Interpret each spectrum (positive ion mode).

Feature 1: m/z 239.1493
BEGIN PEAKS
83.0492 3
89.0598 100 "C4H9O2+ from *CCOCCO"
93.0700 3
97.0284 3
105.0702 3
107.0701 3
109.0651 3
111.0440 3
123.0804 3
133.0860 39 "C6H13O3+ from *CCOCCOCCO"
151.0967 3
161.0959 3
163.0754 3
177.1128 5 "C8H17O4+ from *CCOCCOCCOCCO"
194.0810 3
195.1250 3
221.0936 3
221.1305 3
END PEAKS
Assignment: Likely pentaethylene glycol, OCCOCCOCCOCCOCCO (C10H22O6, [M+H]+). Class: Organooxygen compounds. Estimated probability 0.86. RT 0.8 min.
Ranked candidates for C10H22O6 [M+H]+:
- pentaethylene glycol, OCCOCCOCCOCCOCCO: 0.86
- not listed: 0.14

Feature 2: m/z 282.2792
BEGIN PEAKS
81.0701 32 "C6H9+"
83.0857 50 "C6H11+"
93.0701 12 "C7H9+"
95.0856 35 "C7H11+"
97.0648 15 "C6H9O+"
97.1013 47 "C7H13+"
100.0756 22 "C5H10NO+"
107.0856 17 "C8H11+"
109.1013 21 "C8H13+"
111.0806 16 "C7H11O+"
111.1169 24 "C8H15+"
114.0915 21 "C6H12NO+"
121.1012 27 "C9H13+"
135.1169 28 "C10H15+"
149.1331 21 "C11H17+"
247.2425 40 "C18H31+ loss of H2O + NH3"
265.2525 34 "C18H33O+ loss of NH3"
282.2795 100 "precursor"
END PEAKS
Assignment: A weak lead: FA 18:1 amide, C18H35NO, [M+H]+. Estimated probability 0.64. RT 0.3 min.

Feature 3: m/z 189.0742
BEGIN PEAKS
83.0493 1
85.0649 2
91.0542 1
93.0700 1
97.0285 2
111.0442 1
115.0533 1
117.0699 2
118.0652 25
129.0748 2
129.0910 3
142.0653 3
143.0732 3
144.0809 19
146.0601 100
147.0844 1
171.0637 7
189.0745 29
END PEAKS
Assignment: Not annotated. RT 0.7 min.

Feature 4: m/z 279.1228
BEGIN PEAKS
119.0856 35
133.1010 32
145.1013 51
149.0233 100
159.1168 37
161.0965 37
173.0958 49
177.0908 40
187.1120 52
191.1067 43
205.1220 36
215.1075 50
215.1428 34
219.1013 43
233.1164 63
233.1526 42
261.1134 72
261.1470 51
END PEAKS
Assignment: Mass differences fit H2O to 261.1134, CH2O2 to 233.1164, C2H4O2 to 219.1013, CH2O2 + H2O to 215.1075. Fragments with one fitting formula: 159.1168 C12H15+, 145.1013 C11H13+, 133.1010 C10H13+, 119.0856 C9H11+. RT 0.1 min.

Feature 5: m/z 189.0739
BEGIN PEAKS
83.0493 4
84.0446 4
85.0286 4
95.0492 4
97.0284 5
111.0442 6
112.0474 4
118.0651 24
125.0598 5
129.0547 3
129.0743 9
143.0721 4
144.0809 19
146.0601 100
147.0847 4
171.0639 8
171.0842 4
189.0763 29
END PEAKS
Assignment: Best ion formula, uncertain: C12H13S+. This ion alone may not settle the call. Much of the strong signal is not assigned to this ion. RT 1.1 min.

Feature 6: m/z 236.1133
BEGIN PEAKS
84.0446 31 "C4H6NO+"
96.0445 10 "C5H6NO+"
97.0285 9 "C5H5O2+"
98.0601 12 "C5H8NO+"
111.0439 9 "C6H7O2+"
126.0551 78 "C6H8NO2+"
127.0387 6 "C6H7O3+"
138.0551 100 "C7H8NO2+ loss of C2H10O4"
144.0657 30 "C6H10NO3+ loss of C3H8O3"
158.0812 7 "C7H12NO3+ loss of C2H6O3"
159.0657 12 "C7H11O4+ loss of C2H7NO2"
168.0658 23 "C8H10NO3+ loss of CH8O3"
186.0764 25 "C8H12NO4+ loss of CH6O2"
190.1221 7
204.0866 24 "C8H14NO5+ loss of CH4O"
218.0823 6
218.1016 5 "C9H16NO5+ loss of H2O"
218.1194 17
END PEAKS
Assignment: Likely Methyl 2-acetamido-2-deoxy-glucopyranoside, COC1OC(CO)C(O)C(O)C1NC(C)=O or a close isomer (C9H17NO6, [M+H]+). Class: Organooxygen compounds. Estimated probability 0.76. RT 0.8 min.

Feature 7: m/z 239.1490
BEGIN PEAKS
83.0493 5 "C5H7O+"
87.0441 4 "C4H7O2+"
89.0598 100 "C4H9O2+ from *CCOCCO"
93.0700 5 "C7H9+"
95.0491 5 "C6H7O+"
99.0441 6 "C5H7O2+"
105.0334 4
109.0650 4 "C7H9O+"
111.0442 6 "C6H7O2+"
111.0804 8 "C7H11O+"
133.0860 44 "C6H13O3+ from *CCOCCOCCO"
139.0391 5
139.0755 8 "C8H11O2+"
172.0691 5
179.1055 4
193.0994 5
221.0951 14
221.1338 6
END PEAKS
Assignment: Likely pentaethylene glycol, OCCOCCOCCOCCOCCO (C10H22O6, [M+H]+). Estimated probability 0.75. RT 1.1 min.
Ranked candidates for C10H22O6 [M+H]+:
- pentaethylene glycol, OCCOCCOCCOCCOCCO: 0.75
- not listed: 0.25

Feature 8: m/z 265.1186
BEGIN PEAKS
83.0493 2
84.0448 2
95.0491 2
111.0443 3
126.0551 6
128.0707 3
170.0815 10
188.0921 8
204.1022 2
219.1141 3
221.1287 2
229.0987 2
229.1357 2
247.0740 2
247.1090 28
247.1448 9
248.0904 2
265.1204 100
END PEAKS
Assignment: Mass differences fit H2O to 247.1090. Fragments with one fitting formula: 170.0815 C8H12NO3+, 128.0707 C6H10NO2+, 126.0551 C6H8NO2+, 111.0443 C6H7O2+, 95.0491 C6H7O+, 84.0448 C4H6NO+, 83.0493 C5H7O+. RT 1.2 min.

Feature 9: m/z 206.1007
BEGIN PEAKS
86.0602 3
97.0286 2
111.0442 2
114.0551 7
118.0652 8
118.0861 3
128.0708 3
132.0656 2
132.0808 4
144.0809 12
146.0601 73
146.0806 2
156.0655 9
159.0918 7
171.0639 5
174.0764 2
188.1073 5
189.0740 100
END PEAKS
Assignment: Mass differences fit NH3 to 189.0740. Fragments with one fitting formula: 144.0809 C10H10N+, 118.0652 C8H8N+, 114.0551 C5H8NO2+. RT 1.1 min.

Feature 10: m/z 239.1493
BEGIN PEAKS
87.0442 2
89.0598 100 "C4H9O2+ from *CCOCCO"
99.0441 1
107.0704 2
111.0442 1
126.0916 1
133.0860 43 "C6H13O3+ from *CCOCCOCCO"
138.0663 1
151.0968 3
165.1022 2
177.1130 4
177.1371 1
195.1239 3
203.1185 3
203.1544 1
221.0954 2
221.1296 6
221.1643 3
END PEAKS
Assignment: Likely pentaethylene glycol, OCCOCCOCCOCCOCCO (C10H22O6, [M+H]+). Estimated probability 0.84. RT 0.7 min.
Ranked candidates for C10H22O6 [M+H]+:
- pentaethylene glycol, OCCOCCOCCOCCOCCO: 0.84
- not listed: 0.16

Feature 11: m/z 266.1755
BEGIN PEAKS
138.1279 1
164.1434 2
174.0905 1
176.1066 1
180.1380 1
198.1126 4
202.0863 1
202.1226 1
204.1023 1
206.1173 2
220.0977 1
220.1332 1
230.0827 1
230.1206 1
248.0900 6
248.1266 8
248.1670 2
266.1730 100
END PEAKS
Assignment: Mass differences fit C2H6O to 220.1332, C5H8 to 198.1126. Fragments with one fitting formula: 164.1434 C11H18N+, 138.1279 C9H16N+. RT 0.6 min.

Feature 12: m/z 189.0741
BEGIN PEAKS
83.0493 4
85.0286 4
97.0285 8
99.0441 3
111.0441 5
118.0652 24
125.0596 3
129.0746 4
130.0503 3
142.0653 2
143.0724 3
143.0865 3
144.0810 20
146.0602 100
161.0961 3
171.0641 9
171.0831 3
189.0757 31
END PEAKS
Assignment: Best ion formula, uncertain: C12H13S+. This ion alone may not settle the call. Much of the strong signal is not assigned to this ion. RT 0.8 min.

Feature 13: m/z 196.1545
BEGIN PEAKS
75.0443 65 "C3H7O2+"
83.0493 7 "C5H7O+"
85.0285 31 "C4H5O2+"
87.0442 100 "C4H7O2+"
89.0598 8 "C4H9O2+"
97.0285 13
99.0441 21 "C5H7O2+ loss of C3H15NO2"
101.0598 40 "C5H9O2+ loss of C3H13NO2"
111.0441 7
115.0390 12
129.0546 37
136.0757 6
147.0652 27
150.0910 6
168.0655 6
178.0498 6
178.0860 13
178.1218 6
END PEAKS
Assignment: Ion C8H22NO4+, likely [M+NH4]+ of C8H18O4; structure open. Estimated probability 0.85. RT 1.0 min.

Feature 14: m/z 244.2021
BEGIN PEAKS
83.0857 3
100.0757 3
100.1121 87 "C6H14N+"
111.0440 2
114.0913 1
117.1386 5 "C6H17N2+"
128.0706 5 "C6H10NO2+"
139.0868 1
156.0771 1
209.1650 27 "C12H21N2O+ loss of H2O + NH3"
210.1490 1
226.1064 1
227.1756 22 "C12H23N2O2+ loss of NH3"
244.2022 100 "precursor"
END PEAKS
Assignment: [M+H]+ of C12H25N3O2; best candidate, uncertain: N'-(6-aminohexyl)hexanediamide, NCCCCCCNC(=O)CCCCC(N)=O. Estimated probability 0.52. RT 1.1 min.
Ranked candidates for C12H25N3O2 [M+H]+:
- N'-(6-aminohexyl)hexanediamide, NCCCCCCNC(=O)CCCCC(N)=O: 0.52
- not listed: 0.48

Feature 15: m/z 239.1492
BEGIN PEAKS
83.0493 5 "C5H7O+"
89.0598 100 "C4H9O2+"
93.0699 3
97.0285 4 "C5H5O2+"
99.0443 4
105.0335 3
111.0443 5 "C6H7O2+"
133.0860 42 "C6H13O3+"
139.0754 3
147.0637 13
147.0809 4
151.0967 4 "C6H15O4+ loss of C4H8O2"
163.0754 4
177.1134 3
179.1060 3
193.1003 3
221.0970 8
221.1344 3
END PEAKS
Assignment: Tentatively pentaethylene glycol, OCCOCCOCCOCCOCCO or a related isomer (C10H22O6, [M+H]+). Class: Organooxygen compounds. Estimated probability 0.57. RT 1.0 min.
Ranked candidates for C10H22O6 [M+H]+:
- pentaethylene glycol, OCCOCCOCCOCCOCCO: 0.43
- not listed: 0.57

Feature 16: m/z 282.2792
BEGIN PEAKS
81.0701 32 "C6H9+"
83.0858 55 "C6H11+"
95.0856 35 "C7H11+"
97.0649 14 "C6H9O+"
97.1013 47 "C7H13+"
100.0759 16 "C5H10NO+"
107.0857 17 "C8H11+"
109.1013 21 "C8H13+"
111.0803 14 "C7H11O+"
111.1171 21 "C8H15+"
114.0915 24 "C6H12NO+"
121.1013 30 "C9H13+"
135.1170 32 "C10H15+"
149.1325 22 "C11H17+"
247.2427 38 "C18H31+ loss of H2O + NH3"
264.1257 12
265.2529 33 "C18H33O+ loss of NH3"
282.2794 100 "precursor"
END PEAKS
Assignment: A weak lead: FA 18:1 amide, C18H35NO, [M+H]+. Estimated probability 0.64. RT 0.1 min.

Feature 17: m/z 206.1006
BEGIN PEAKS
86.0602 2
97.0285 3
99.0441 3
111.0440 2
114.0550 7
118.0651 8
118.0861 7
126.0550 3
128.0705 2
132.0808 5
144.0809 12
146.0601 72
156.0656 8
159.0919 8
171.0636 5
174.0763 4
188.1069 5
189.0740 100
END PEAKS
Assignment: Mass differences fit NH3 to 189.0740. Fragments with one fitting formula: 144.0809 C10H10N+, 118.0861 C5H12NO2+, 118.0651 C8H8N+, 114.0550 C5H8NO2+. RT 1.0 min.

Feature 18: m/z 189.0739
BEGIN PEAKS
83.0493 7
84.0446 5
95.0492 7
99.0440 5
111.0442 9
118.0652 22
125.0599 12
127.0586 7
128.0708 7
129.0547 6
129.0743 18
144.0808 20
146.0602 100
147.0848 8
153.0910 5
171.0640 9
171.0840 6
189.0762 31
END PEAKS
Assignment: Fragments with one fitting formula: 129.0547 C6H9O3+, 125.0599 C7H9O2+, 111.0442 C6H7O2+, 99.0440 C5H7O2+, 95.0492 C6H7O+, 83.0493 C5H7O+. RT 1.2 min.

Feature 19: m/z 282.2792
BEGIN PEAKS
81.0701 29 "C6H9+"
83.0857 47 "C6H11+"
93.0702 14 "C7H9+"
95.0856 31 "C7H11+"
97.1013 42 "C7H13+"
100.0757 18 "C5H10NO+"
107.0857 15 "C8H11+"
109.1014 18 "C8H13+"
111.0805 16 "C7H11O+"
111.1169 20 "C8H15+"
114.0916 15 "C6H12NO+"
121.1012 26 "C9H13+"
135.1170 26 "C10H15+"
149.1328 19 "C11H17+"
247.2420 34 "C18H31+ loss of H2O + NH3"
264.1248 13
265.2526 29 "C18H33O+ loss of NH3"
282.2791 100 "precursor"
END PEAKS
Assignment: A weak lead: FA 18:1 amide, C18H35NO, [M+H]+. Estimated probability 0.64. RT 0.4 min.

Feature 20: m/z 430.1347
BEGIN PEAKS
85.0286 31 "C4H5O2+"
97.0285 29 "C5H5O2+"
111.0441 27 "C6H7O2+"
159.0652 25 "C7H11O4+"
285.0760 25 "C16H13O5+"
285.1123 26 "C17H17O4+"
303.0863 27 "C16H15O6+"
321.0967 27 "C16H17O7+"
331.0846 39
331.1129 36
349.0924 72 "C17H17O8+ loss of CH7NO3"
359.1154 31
367.1011 39 "C17H19O9+ loss of CH5NO2"
377.0829 67
377.1309 44 "C15H23NO10+•"
395.0944 100
395.1368 34
413.1070 56 "C18H21O11+ loss of NH3"
END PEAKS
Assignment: Ion formula C18H24NO11+; adduct and structure open. Estimated probability 0.99. RT 1.2 min.

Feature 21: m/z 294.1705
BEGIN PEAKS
85.0286 1 "C4H5O2+"
96.0808 1 "C6H10N+"
99.0443 1 "C5H7O2+"
138.0551 1 "C7H8NO2+"
194.1175 1 "C11H16NO2+"
230.1191 1
230.1548 1 "C15H20NO+ loss of CH2O2 + H2O"
232.1322 1
234.1123 1 "C13H16NO3+ loss of C3H8O"
234.1488 2 "C14H20NO2+ loss of C2H4O2"
244.1175 1
248.1260 1
248.1656 1 "C15H22NO2+ loss of CH2O2"
258.1140 1
262.1283 2
276.1236 5
276.1602 2 "C16H22NO3+ loss of H2O"
294.1707 100 "precursor"
END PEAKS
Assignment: Ion formula C16H24NO4+; adduct and structure open. This scan alone may not settle the call. Estimated probability 0.97. RT 0.6 min.

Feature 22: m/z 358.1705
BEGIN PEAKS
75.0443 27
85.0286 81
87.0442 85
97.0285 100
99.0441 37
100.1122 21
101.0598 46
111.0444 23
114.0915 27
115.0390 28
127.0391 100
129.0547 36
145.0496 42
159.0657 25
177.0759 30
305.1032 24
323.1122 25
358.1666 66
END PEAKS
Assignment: Fragments with one fitting formula: 145.0496 C6H9O4+, 129.0547 C6H9O3+, 127.0391 C6H7O3+, 115.0390 C5H7O3+, 114.0915 C6H12NO+, 111.0444 C6H7O2+, 101.0598 C5H9O2+, 100.1122 C6H14N+, 99.0441 C5H7O2+, 97.0285 C5H5O2+, 87.0442 C4H7O2+, 85.0286 C4H5O2+, 75.0443 C3H7O2+. RT 1.1 min.

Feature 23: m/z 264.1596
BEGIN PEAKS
84.0446 2 "C4H6NO+"
86.0602 2 "C4H8NO+"
98.0602 3 "C5H8NO+"
111.0441 2 "C6H7O2+"
114.0551 3 "C5H8NO2+"
122.0602 2 "C7H8NO+"
126.0550 4 "C6H8NO2+"
140.0708 4 "C7H10NO2+"
144.0656 12 "C6H10NO3+"
155.0706 3 "C8H11O3+"
190.0710 2
196.0968 6 "C10H14NO3+ loss of C5H8"
214.1075 6
218.1177 2 "C13H16NO2+ loss of C2H6O"
232.1174 4
246.1124 8
246.1521 2
264.1596 100 "precursor"
END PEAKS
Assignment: Best ion formula, uncertain: C15H22NO3+. Estimated probability 0.65. RT 1.2 min.

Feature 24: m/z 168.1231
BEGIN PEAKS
89.0597 100 "C4H9O2+ from *CCOCCO"
107.0703 6 "C4H11O3+ from *OCCOCCO"
126.0549 1
133.0859 13 "C6H13O3+ loss of H2O + NH3"
151.0965 57 "C6H15O4+ loss of NH3"
END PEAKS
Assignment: Likely Triethylene glycol, OCCOCCOCCO (C6H14O4, [M+NH4]+). Estimated probability 0.81. RT 1.1 min.
Ranked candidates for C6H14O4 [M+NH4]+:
- Triethylene glycol, OCCOCCOCCO: 0.81
- not listed: 0.19

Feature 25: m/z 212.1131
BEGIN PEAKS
81.0337 2
85.0286 100 "C4H5O2+"
87.0442 1
89.0598 1
91.0390 4 "C3H7O3+"
97.0285 12 "C5H5O2+"
99.0441 10 "C5H7O2+"
101.0234 1
109.0285 2
115.0390 2
126.0914 3
127.0391 60 "C6H7O3+ loss of CH11NO3"
129.0547 1
145.0497 42 "C6H9O4+ loss of CH9NO2"
159.0655 2
163.0602 4 "C6H11O5+ loss of CH7NO"
180.0868 6 "C6H14NO5+ loss of CH4O"
END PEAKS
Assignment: Tentatively Methyl beta-galactoside, COC1OC(CO)C(O)C(O)C1O or a related isomer (C7H14O6, [M+NH4]+). Estimated probability 0.51. RT 0.9 min.
Ranked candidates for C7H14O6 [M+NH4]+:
- Methyl beta-galactoside, COC1OC(CO)C(O)C(O)C1O: 0.51
- 1-(5-hydroxy-4-methoxy-1,3-dioxan-2-yl)ethane-1,2-diol, COC1OC(C(O)CO)OCC1O: 0.11
- not listed: 0.38

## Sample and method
Source given for the study: environmental samples
Acquired on: Q Exactive
Study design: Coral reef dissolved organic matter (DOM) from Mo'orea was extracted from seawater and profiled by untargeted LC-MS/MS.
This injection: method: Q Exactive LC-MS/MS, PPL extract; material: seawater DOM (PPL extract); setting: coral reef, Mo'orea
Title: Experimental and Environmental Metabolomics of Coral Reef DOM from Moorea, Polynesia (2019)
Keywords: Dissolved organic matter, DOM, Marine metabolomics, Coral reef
